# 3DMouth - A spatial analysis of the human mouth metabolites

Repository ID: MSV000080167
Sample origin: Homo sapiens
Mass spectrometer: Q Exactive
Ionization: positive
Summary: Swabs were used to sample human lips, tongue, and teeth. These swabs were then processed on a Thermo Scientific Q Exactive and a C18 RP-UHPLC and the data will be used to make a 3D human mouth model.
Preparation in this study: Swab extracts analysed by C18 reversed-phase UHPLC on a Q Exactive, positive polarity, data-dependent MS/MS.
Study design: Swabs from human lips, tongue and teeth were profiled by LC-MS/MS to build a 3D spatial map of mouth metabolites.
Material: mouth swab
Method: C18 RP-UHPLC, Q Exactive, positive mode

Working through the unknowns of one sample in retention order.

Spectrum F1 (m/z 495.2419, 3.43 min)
83.0497 5 C5H7O+
89.0602 6 C4H9O2+
101.0601 3
111.0443 19 C6H7O2+
127.0754 4
129.0547 6 C6H9O3+
151.0965 4 C6H15O4+
155.0702 100
156.0736 9
173.0808 66
174.0842 6
199.0963 3
217.1069 36 C10H17O5+
218.1103 5
259.0755 2
261.1331 56 C12H21O6+
262.1366 9
345.1542 3
389.1802 17 C18H29O9+ (C4H10O3 lost)
390.1841 4
433.2060 4 C20H33O10+ (C2H6O2 lost)
477.2326 8 C22H37O11+ (H2O lost)
478.2368 2
Interpretation: Tentative composition C22H39O12+. This ion alone may not settle the call. Estimated probability 0.69.

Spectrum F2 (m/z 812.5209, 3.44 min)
87.0445 4
89.0602 13 C4H9O2+
103.0757 100 C5H11O2+
104.0790 5
117.0912 6 C6H13O2+
133.0860 7
147.1015 31 C7H15O3+
148.1047 2
177.1120 2
812.5212 5 C36H78NO18+ (precursor)
Interpretation: Tentatively COCCOCCOCCOCCOCCOCCOCCOCCOCCOCCOCCOCCOCCOCCOCCOCCOCCOC (C36H74O18, [M+NH4]+). Estimated probability 0.58.
Structure candidates for C36H74O18 [M+NH4]+, most likely first: 58% COCCOCCOCCOCCOCCOCCOCCOCCOCCOCCOCCOCCOCCOCCOCCOCCOCCOC | 5% COCCOCCOCCOCCOCCOCC(COCCOCCOCCOCCOCCOC)OCCOCCOCCOCCOCCOC | 37% not listed

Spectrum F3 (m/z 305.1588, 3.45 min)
83.0497 8 C5H7O+
83.0862 3
85.0653 5 C5H9O+
87.0455 12 C4H7O2+
89.0602 8 C4H9O2+
101.0602 3
106.0667 4
111.0456 21 C6H7O2+ (C8H18O5 lost)
114.1294 5
123.0918 31
127.0755 6 C7H11O2+ (C7H14O5 lost)
129.0547 7 C6H9O3+ (C8H16O4 lost)
149.0709 15
155.0702 100
156.0737 9
167.1178 10
173.0808 45
174.0844 5
175.0865 20
176.0898 4
193.1001 5
199.0971 4
217.1069 31 C10H17O5+ (C4H8O2 lost)
245.1020 5 C11H17O6+ (C3H8O lost)
261.1331 13 C12H21O6+ (C2H4O lost)
289.1279 73 C13H21O7+ (CH4 lost)
290.1311 9
305.1591 5 C14H25O7+ (precursor)
Interpretation: C14H25O7+; most likely C14H24O7 as [M+H]+. No structure assigned. This scan alone may not settle the call. Estimated probability 0.76.
Structure candidates, most likely first: 30% 1,4,7,10,13-pentaoxacyclononadecane-14,19-dione, O=C1CCCCC(=O)OCCOCCOCCOCCO1 as [M+H]+ | 7% bis[2-(2-hydroxyethoxy)ethyl] hexanedioate, O=C(CCCCC(=O)OCCOCCO)OCCOCCO as [M+H-H2O]+ | 63% not listed

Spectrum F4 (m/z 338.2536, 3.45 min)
86.0975 4 C5H12N+
87.0450 2
87.0817 3
89.0612 11 C4H9O2+
103.0757 100 C5H11O2+
104.0803 6
129.0925 5 C7H13O2+
147.1016 80 C7H15O3+ (C9H21NO3 lost)
148.1069 8
338.2538 77 C16H36NO6+ (precursor)
Interpretation: Tentative composition C16H36NO6+. Estimated probability 0.57.

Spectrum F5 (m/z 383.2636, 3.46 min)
87.0446 3
87.0809 24 C5H11O+
89.0602 78 C4H9O2+
90.0634 4
103.0757 100 C5H11O2+
104.0791 5
117.0912 7 C6H13O2+
131.1067 25 C7H15O2+
132.1100 2
133.0859 14
147.1015 22 C7H15O3+
174.0538 2
175.1330 4 C9H19O3+
177.1121 3
219.0761 6
229.0725 10
Interpretation: Tentatively CCCOCCOCCOCCOCCOCCOCCOCCOC (C18H38O8, [M+H]+). Estimated probability 0.52.
Structure candidates for C18H38O8 [M+H]+, most likely first: 52% CCCOCCOCCOCCOCCOCCOCCOCCOC | 13% COCCOCCOCCOCCOCCOCCOCCOC(C)C | 35% not listed

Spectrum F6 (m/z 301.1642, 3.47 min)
83.0497 14 C5H7O+
89.0238 18 C3H5O3+
91.0547 7 C7H7+
93.0703 5 C7H9+
101.0601 11 C5H9O2+
107.0859 5 C8H11+ (C7H14O6 lost)
111.0443 72 C6H7O2+ (C9H18O4 lost)
112.0476 5
121.1014 20 C9H13+ (C6H12O6 lost)
129.0547 13 C6H9O3+ (C9H16O3 lost)
131.0855 12 C10H11+ (C5H14O6 lost)
133.1012 13
149.0961 100 C10H13O+ (C5H12O5 lost)
150.0995 13
151.1118 14 C10H15O+ (C5H10O5 lost)
155.0702 46
156.0736 4
173.0808 73
174.0841 8
177.0909 20
193.1223 9 C12H17O2+ (C3H8O4 lost)
195.1016 19 C11H15O3+ (C4H10O3 lost)
217.1070 11 C10H17O5+ (C5H8O lost)
221.1170 10 C13H17O3+ (C2H8O3 lost)
239.1275 16 C13H19O4+ (C2H6O2 lost)
283.1537 30 C15H23O5+ (H2O lost)
284.1574 5
301.1643 70 C15H25O6+ (precursor)
Interpretation: Tentative composition C15H25O6+. Estimated probability 0.60.

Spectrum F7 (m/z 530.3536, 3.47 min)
85.0654 24 C5H9O+
87.0446 46 C4H7O2+
88.0480 2
89.0602 26 C4H9O2+
103.0757 100 C5H11O2+
104.0790 6
117.0912 9 C6H13O2+
129.0911 30 C7H13O2+
130.0945 2
133.0860 17
147.1015 34 C7H15O3+
148.1049 3
173.1171 14 C9H17O3+
177.1120 5 C8H17O4+
530.3535 17 C24H52NO11+ (precursor)
Interpretation: Tentatively C=CCOCCOCCOCCOCCOCCOCCOCCOCCOCCOCCOC (C24H48O11, [M+NH4]+). Estimated probability 0.52.
Structure candidates for C24H48O11 [M+NH4]+, most likely first: 52% C=CCOCCOCCOCCOCCOCCOCCOCCOCCOCCOCCOC | 3% C=COCCCOCCOCCOCCOCCOCCOCCOCCOCCOCCOC | 45% not listed

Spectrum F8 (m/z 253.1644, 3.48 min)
89.0602 77 C4H9O2+ (C7H16O4 lost)
90.0634 4
103.0757 100 C5H11O2+ (C6H14O4 lost)
104.0790 7
133.0860 35
134.0893 3
147.1015 16 C7H15O3+ (C4H10O3 lost)
177.1121 5 C8H17O4+ (C3H8O2 lost)
209.1380 2
253.1643 9 C11H25O6+ (precursor)
Interpretation: Likely 2,5,8,11,14-Pentaoxahexadecan-16-ol, COCCOCCOCCOCCOCCO or a close isomer (C11H24O6, [M+H]+). Likely class: Organooxygen compounds. Estimated probability 0.84.
Structure candidates for C11H24O6 [M+H]+, most likely first: 48% 2,5,8,11,14-Pentaoxahexadecan-16-ol, COCCOCCOCCOCCOCCO | 52% not listed

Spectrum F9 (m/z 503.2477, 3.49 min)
89.0602 7 C4H9O2+
101.0601 4 C5H9O2+
103.0756 4 C5H11O2+
123.0918 6
133.0859 4
149.0709 3
163.0277 6
179.0000 3
181.0383 2
191.0231 2
219.0760 3
220.0790 2
259.0856 2
267.0522 2 C12H11O7+
269.0742 1
271.0263 3
273.0642 22 C11H13O8+
274.0678 3
288.0287 7
289.0364 4
291.0748 9 C11H15O9+
292.0789 1
377.0889 4
397.1176 4
401.1109 2
457.1378 11
458.1411 3
503.2460 100 C22H40NaO11+ (precursor)
Interpretation: C22H40NaO11+; most likely C22H40O11 as [M+Na]+. No structure assigned. This ion alone may not settle the call. Estimated probability 0.82.

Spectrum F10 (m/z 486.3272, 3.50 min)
85.0653 24 C5H9O+
87.0446 46 C4H7O2+
88.0480 2
89.0602 25 C4H9O2+
103.0757 100 C5H11O2+
104.0791 5
117.0912 8 C6H13O2+
129.0911 30 C7H13O2+
130.0946 2
133.0860 16
147.1015 37 C7H15O3+
148.1047 3
173.1173 14 C9H17O3+
177.1122 5 C8H17O4+
486.3271 18 C22H48NO10+ (precursor)
Interpretation: Tentatively C=CCOCCOCCOCCOCCOCCOCCOCCOCCOCCOC (C22H44O10, [M+NH4]+). Likely class: Organooxygen compounds. Estimated probability 0.61.
Structure candidates for C22H44O10 [M+NH4]+, most likely first: 61% C=CCOCCOCCOCCOCCOCCOCCOCCOCCOCCOC | 39% not listed

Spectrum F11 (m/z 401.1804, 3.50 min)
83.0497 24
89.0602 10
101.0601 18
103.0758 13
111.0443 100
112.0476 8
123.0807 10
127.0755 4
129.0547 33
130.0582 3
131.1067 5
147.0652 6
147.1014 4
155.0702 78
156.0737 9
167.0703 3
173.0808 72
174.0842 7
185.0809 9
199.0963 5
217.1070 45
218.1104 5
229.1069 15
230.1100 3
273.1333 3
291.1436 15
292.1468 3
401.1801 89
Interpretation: Reads as magnesium adduct ion (MgC13H33N2O8S+). Estimated probability 0.63.

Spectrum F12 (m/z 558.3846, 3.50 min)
85.0653 23 C5H9O+
87.0446 43 C4H7O2+
88.0478 3
89.0602 29 C4H9O2+
90.0634 2
103.0757 100 C5H11O2+
104.0791 9
117.0913 10 C6H13O2+
129.0910 27 C7H13O2+
130.0945 3
131.0702 2
133.0859 20
140.0682 2
147.1015 36 C7H15O3+
148.1052 3
155.0700 8
156.0738 2
173.0807 3
173.1172 14 C9H17O3+
174.1206 2
177.1122 5 C8H17O4+
217.1067 5 C10H17O5+
219.1130 2
435.2113 3
558.3843 87 C26H56NO11+ (precursor)
Interpretation: C26H56NO11+; most likely C26H52O11 as [M+NH4]+. No structure assigned. This scan alone may not settle the call. Estimated probability 0.75.
Structure candidates, most likely first: 6% COCCOCCOCCOCCOCCOCCOCCOCCOCCCCC(=O)OC(C)(C)C as [M+NH4]+ (in silico) | 5% CCCNCCOCCOCCOCCOCCOCCOCCOCCOCCOCCOCCOC as [M+H]+ | 89% not listed

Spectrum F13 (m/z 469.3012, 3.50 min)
83.0496 2
85.0653 22 C5H9O+
87.0446 48 C4H7O2+
89.0602 29 C4H9O2+
103.0757 100 C5H11O2+
104.0790 7
111.0443 7 C6H7O2+
117.0912 8 C6H13O2+
129.0911 21 C7H13O2+
133.0860 13
147.1015 22 C7H15O3+
155.0702 19
156.0737 5
173.0809 19
173.1169 6 C9H17O3+
174.0842 7
177.1122 2
217.1069 22 C10H17O5+
218.1104 10
261.1331 3
433.2072 4
434.2104 7
439.2377 2
447.3458 2
Interpretation: C22H45O10+; most likely C22H44O10 as [M+H]+. No structure assigned. Likely class: Organooxygen compounds. Estimated probability 0.89.
Structure candidates for C22H44O10 [M+H]+, most likely first: 30% C=CCOCCOCCOCCOCCOCCOCCOCCOCCOCCOC | 11% COCCOCCOCCOCCOCCOCCOCCOCCOC1CCCCO1 | 59% not listed

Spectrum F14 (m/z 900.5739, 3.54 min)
87.0445 5 C4H7O2+
89.0602 15 C4H9O2+
103.0757 100 C5H11O2+
104.0791 5
117.0913 7 C6H13O2+
133.0858 8
147.1015 29 C7H15O3+
148.1067 3
177.1141 2
Interpretation: C40H86NO20+; most likely C40H82O20 as [M+NH4]+. No structure assigned. Estimated probability 0.80.
Structure candidates for C40H82O20 [M+NH4]+, most likely first: 17% COCCOCCOCCOCCOCCOCCOCCOCCOCCOCCOCCOCCOCCOCCOCCOCCOCCOCCOCCOC (in silico) | 83% not listed

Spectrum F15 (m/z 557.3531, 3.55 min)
85.0653 26 C5H9O+
87.0446 51 C4H7O2+
88.0479 2
89.0602 30 C4H9O2+
103.0757 100 C5H11O2+
104.0791 6
117.0913 11 C6H13O2+
129.0911 24 C7H13O2+
133.0860 13
147.1015 25 C7H15O3+
173.1172 7 C9H17O3+
177.1121 3
Interpretation: Tentatively C=CCOCCOCCOCCOCCOCCOCCOCCOCCOCCOCCOCCOC (C26H52O12, [M+H]+). Estimated probability 0.61.
Structure candidates for C26H52O12 [M+H]+, most likely first: 61% C=CCOCCOCCOCCOCCOCCOCCOCCOCCOCCOCCOCCOC | 6% COCCOCCOCCOCCOCCOCCOCCOCCOCCOCCOC1CCCCO1 | 3% C=COCCCOCCOCCOCCOCCOCCOCCOCCOCCOCCOCCOC | 30% not listed

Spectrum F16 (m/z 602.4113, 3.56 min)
85.0653 24 C5H9O+
87.0446 43 C4H7O2+
88.0479 2
89.0602 29 C4H9O2+
103.0757 94 C5H11O2+
104.0790 5
117.0913 12 C6H13O2+
129.0911 32 C7H13O2+
130.0947 3
133.0860 20
134.0898 2
147.1015 39 C7H15O3+
148.1050 3
155.0703 5
173.0811 5
173.1173 17 C9H17O3+
174.1210 2
177.1119 5 C8H17O4+
217.1077 5 C10H17O5+
219.0769 5
447.3473 2
557.3517 2
602.4107 100 C28H60NO12+ (precursor)
Interpretation: Tentative composition C28H60NO12+. Estimated probability 0.60.
Structure candidates for C28H56O12 [M+NH4]+, most likely first: 11% C=CCOCCOCCOCCOCCOCCOCCOCCOCCOCCOCCOCCOC(C)C | 89% not listed

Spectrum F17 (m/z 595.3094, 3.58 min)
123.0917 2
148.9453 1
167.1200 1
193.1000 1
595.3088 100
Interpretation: Ion formula C26H52KO12+; adduct and structure open. This ion alone may not settle the call.

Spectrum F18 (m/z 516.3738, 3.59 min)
87.0445 7 C4H7O2+
87.0809 8 C5H11O+
89.0602 49 C4H9O2+
90.0634 3
100.0760 13
103.0757 100 C5H11O2+
104.0789 7
117.0911 7 C6H13O2+
123.0918 37
131.1067 11 C7H15O2+
133.0859 21
147.1015 31 C7H15O3+
148.1047 2
149.0708 13
175.1328 4
177.1121 5 C8H17O4+
219.0757 2
222.1597 4
248.1390 5
271.1550 4
297.1343 13
323.1133 4
370.2233 8
396.2025 10
445.1975 10
516.3738 22 C24H54NO10+ (precursor)
Interpretation: C24H54NO10+; most likely C24H50O10 as [M+NH4]+. No structure assigned. Estimated probability 0.87.

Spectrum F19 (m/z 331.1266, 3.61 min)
83.0505 2 C5H7O+
83.0864 2 C6H11+
85.0299 2 C4H5O2+
87.0448 4 C4H7O2+
89.0603 4 C4H9O2+
99.0456 3 C5H7O2+
101.0610 2 C5H9O2+
103.0757 7 C5H11O2+
111.0456 4 C6H7O2+
123.0935 2 C7H11N2+
129.0557 2 C6H9O3+
133.0878 2
149.0729 11 C8H9N2O+ (C7H11NaO4 lost)
155.0723 9
156.0754 1
161.0672 2 C7H10N2NaO+ (C8H10O4 lost)
173.0833 4
175.0891 3 C10H11N2O+ (C5H9NaO4 lost)
192.0794 3
193.0971 4
205.1044 1
207.1156 3
217.1091 1 C10H17O5+ (C5H3N2Na lost)
227.1183 3
269.1182 3
287.1418 5
321.1278 2
331.1258 100 C15H20N2NaO5+ (precursor)
Interpretation: Tentative composition C15H20N2NaO5+. Estimated probability 0.67.
